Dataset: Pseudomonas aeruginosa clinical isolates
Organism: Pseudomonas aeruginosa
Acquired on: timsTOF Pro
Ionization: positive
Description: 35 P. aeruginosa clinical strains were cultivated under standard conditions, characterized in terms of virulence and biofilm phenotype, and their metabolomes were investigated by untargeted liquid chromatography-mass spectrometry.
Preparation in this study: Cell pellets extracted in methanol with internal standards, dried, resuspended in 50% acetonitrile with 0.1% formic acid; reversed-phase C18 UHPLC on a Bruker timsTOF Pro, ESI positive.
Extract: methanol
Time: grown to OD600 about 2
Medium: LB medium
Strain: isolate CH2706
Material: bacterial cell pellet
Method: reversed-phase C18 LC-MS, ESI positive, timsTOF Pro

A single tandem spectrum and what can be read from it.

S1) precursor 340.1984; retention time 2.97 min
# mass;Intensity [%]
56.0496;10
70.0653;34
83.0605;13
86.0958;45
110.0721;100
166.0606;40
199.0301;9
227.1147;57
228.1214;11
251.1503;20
Fragments: 227.1147 C9H15N4O3+, 166.0606 C7H8N3O2+, 110.0721 C5H8N3+, 86.0958 C5H12N+. Ion formula probably C15H26N5O4+.
Ranked candidates for C15H25N5O4 [M+H]+: 0.14 CCC(C)C(N)C(=O)NC(Cc1cnc[nH]1)C(=O)NC(C)C(=O)O; 0.11 CC(C)CC(N)C(=O)NC(Cc1cnc[nH]1)C(=O)NC(C)C(=O)O; 0.07 CC(C)CC(N)C(=O)NC(C)C(=O)NC(Cc1cnc[nH]1)C(=O)O; 0.05 COC(=O)CNC(=O)C(Cc1cnc[nH]1)NC(=O)C(N)CC(C)C; 0.63 something else
